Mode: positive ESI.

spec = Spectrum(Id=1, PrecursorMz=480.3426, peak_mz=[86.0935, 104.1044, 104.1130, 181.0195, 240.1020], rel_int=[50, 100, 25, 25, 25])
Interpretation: Tentative composition C24H51NO6P+. Elutes at 127 s.

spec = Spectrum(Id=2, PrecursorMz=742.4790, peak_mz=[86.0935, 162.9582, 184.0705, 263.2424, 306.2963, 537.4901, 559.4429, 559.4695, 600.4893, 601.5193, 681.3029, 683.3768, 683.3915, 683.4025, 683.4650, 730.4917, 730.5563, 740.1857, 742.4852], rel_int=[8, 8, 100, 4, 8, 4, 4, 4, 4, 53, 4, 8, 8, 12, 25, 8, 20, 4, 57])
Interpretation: Tentative composition C38H74KNO8P+. This ion alone may not settle the call. The spectrum may be mixed. Elutes at 127 s.

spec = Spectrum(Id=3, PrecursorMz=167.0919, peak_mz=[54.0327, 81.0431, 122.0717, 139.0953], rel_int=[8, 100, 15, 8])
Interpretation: Tentative composition C7H11N4O+. This scan alone may not settle the call. Some main peaks are unassigned, so the spectrum may be mixed. Elutes at 127 s.

spec = Spectrum(Id=4, PrecursorMz=292.1794, peak_mz=[70.0647, 77.0393, 92.0501, 106.0678, 112.0755, 130.0878, 145.0867, 145.0934, 159.1030, 160.1114, 171.0937, 172.0969, 256.1163], rel_int=[5, 5, 5, 29, 10, 6, 5, 6, 5, 100, 5, 6, 5], label=["C4H8N+", "C6H5+", "C6H6N+", "", "", "", "", "", "", "C11H14N+", "", "", ""])
Interpretation: [M]+ of C19H22N3; best candidate, uncertain: CN(N=CC1=[N+](C)c2ccccc2C1(C)C)c1ccccc1. This scan alone may not settle the call. Elutes at 127 s.
Candidates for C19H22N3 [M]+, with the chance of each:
- CN(N=CC1=[N+](C)c2ccccc2C1(C)C)c1ccccc1, p=0.59
- not listed, p=0.41

spec = Spectrum(Id=5, PrecursorMz=144.1737, peak_mz=[41.0373, 45.0333, 55.0237, 55.0549, 57.0697, 83.0350], rel_int=[100, 33, 33, 33, 100, 33], label=["C3H5+", "", "", "C4H7+ (loss of C5H15N)", "C4H9+ (loss of C5H13N)", ""])
Interpretation: Tentative composition C9H22N+. Likely class: Organonitrogen compounds. Elutes at 128 s.

spec = Spectrum(Id=6, PrecursorMz=244.2631, peak_mz=[41.0373, 43.0536, 44.0495, 45.0323, 55.0528, 57.0687, 62.0596, 67.0559, 69.0684, 71.0870, 74.0278, 79.0491, 81.0633, 83.0887, 85.1016, 93.0640, 95.0866, 97.0590, 97.0991, 107.0876, 121.1018, 124.1188, 130.0718, 163.1485, 165.0548, 180.1811, 226.2461, 244.2614], rel_int=[20, 39, 39, 10, 10, 100, 49, 10, 20, 39, 10, 10, 20, 29, 29, 10, 20, 10, 20, 20, 20, 10, 49, 20, 10, 20, 10, 49], label=["C3H5+", "C3H7+", "C2H6N+", "C2H5O+", "C4H7+", "C4H9+", "C2H8NO+", "", "C5H9+", "", "", "", "", "", "C6H13+", "", "C7H11+", "", "", "", "", "", "", "", "", "", "", "precursor"])
Interpretation: Tentative composition C15H34NO+. Elutes at 128 s.

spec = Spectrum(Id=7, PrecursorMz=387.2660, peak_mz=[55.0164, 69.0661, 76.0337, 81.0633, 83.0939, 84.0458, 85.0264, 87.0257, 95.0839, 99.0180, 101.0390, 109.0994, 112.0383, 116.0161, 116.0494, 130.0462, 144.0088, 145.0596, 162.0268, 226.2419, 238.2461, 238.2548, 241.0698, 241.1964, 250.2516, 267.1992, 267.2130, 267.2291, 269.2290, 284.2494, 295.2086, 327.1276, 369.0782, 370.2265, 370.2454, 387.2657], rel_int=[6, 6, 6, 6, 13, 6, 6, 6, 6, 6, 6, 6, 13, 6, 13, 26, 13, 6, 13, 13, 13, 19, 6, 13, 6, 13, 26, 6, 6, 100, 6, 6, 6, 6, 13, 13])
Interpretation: Fragments with one fitting formula: 145.0596 C5H9N2O3+, 116.0494 C8H6N+, 101.0390 C8H5+, 99.0180 C3H3N2O2+, 84.0458 C4H6NO+, 55.0164 C3H3O+. Elutes at 128 s.

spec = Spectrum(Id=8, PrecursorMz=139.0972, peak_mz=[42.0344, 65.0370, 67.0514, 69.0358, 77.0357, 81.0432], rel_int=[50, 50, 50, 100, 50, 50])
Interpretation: Tentative composition C6H11N4+. Some main peaks are unassigned, so the spectrum may be mixed. Elutes at 129 s.

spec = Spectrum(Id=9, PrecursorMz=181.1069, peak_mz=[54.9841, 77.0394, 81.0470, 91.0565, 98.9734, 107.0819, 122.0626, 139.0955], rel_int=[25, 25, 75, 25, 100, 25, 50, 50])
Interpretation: Tentative composition C8H13N4O+. This ion alone may not settle the call. Some main peaks are unassigned, so the spectrum may be mixed. Elutes at 129 s.

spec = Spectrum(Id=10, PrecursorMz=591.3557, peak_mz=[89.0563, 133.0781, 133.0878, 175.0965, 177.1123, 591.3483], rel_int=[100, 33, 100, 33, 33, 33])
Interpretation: Tentative composition C26H55O14+. Elutes at 130 s.

spec = Spectrum(Id=11, PrecursorMz=608.3811, peak_mz=[87.0402, 89.0589, 131.0643, 133.0797, 175.1021, 177.1142, 184.0746, 219.1378, 221.1435, 265.1568, 309.1833, 309.1907, 327.2042, 353.2065, 353.2329, 503.2885, 547.3253, 547.3713, 591.3551, 591.3961], rel_int=[7, 100, 7, 93, 14, 60, 7, 7, 18, 11, 11, 11, 7, 7, 7, 7, 11, 7, 49, 35], label=["", "C4H9O2+", "", "", "", "", "C12H10NO+", "C14H19O2+", "", "C19H21O+", "C21H25O2+", "C14H29O7+", "", "", "", "", "", "", "C26H55O14+ (loss of NH3)", ""])
Interpretation: Composition C26H58NO14+; not identified further. Likely class: Organooxygen compounds. This scan alone may not settle the call. Elutes at 130 s.

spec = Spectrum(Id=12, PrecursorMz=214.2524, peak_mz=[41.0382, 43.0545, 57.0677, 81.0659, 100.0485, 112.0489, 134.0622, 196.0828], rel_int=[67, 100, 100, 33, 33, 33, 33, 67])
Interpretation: Composition C14H32N+; not identified further. Some main peaks are unassigned, so the spectrum may be mixed. Elutes at 130 s.

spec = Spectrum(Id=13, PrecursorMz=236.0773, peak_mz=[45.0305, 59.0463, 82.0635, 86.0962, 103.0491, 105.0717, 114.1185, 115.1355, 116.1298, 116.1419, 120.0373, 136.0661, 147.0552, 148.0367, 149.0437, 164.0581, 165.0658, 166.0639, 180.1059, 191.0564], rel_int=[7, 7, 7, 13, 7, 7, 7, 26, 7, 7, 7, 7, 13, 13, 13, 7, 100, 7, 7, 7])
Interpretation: Tentative formulas, best first: C9H10N5O3+, score 0.22. Fragments with one fitting formula: 103.0491 C3H7N2O2+, 86.0962 C5H12N+. Elutes at 130 s.

spec = Spectrum(Id=14, PrecursorMz=256.2999, peak_mz=[41.0382, 43.0554, 57.0698, 71.0894, 81.0685, 85.1017, 124.0892, 256.2989], rel_int=[12, 24, 35, 35, 12, 12, 12, 100], label=["C3H5+", "C3H7+", "C4H9+", "", "", "C6H13+", "", "precursor"])
Interpretation: Composition C17H38N+; not identified further. Likely class: Organonitrogen compounds. Elutes at 130 s.

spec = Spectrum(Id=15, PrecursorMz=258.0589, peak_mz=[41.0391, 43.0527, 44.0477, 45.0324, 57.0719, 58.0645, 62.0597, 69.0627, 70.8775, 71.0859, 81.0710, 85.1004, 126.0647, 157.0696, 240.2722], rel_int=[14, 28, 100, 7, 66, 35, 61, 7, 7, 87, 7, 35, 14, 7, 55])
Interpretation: Fragments with one fitting formula: 62.0597 C2H8NO+, 58.0645 C3H8N+, 45.0324 C2H5O+, 41.0391 C3H5+. The spectrum may be mixed. Elutes at 130 s.

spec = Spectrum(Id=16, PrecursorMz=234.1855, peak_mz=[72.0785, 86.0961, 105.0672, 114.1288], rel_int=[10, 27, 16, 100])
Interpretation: Tentative formulas, best first: C15H24NO+, score 0.83. If right, neutral C15H23NO, [M+H]+. Assuming C15H24NO+: assigned ions: 114.1288 C7H16N+, 86.0961 C5H12N+. Elutes at 131 s.

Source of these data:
Sample origin: Homo sapiens
Instrument: ABI Sciex 6600 TripleTOF
Material: Cultured cells
Genotype: circLARP2 knockout
Strain: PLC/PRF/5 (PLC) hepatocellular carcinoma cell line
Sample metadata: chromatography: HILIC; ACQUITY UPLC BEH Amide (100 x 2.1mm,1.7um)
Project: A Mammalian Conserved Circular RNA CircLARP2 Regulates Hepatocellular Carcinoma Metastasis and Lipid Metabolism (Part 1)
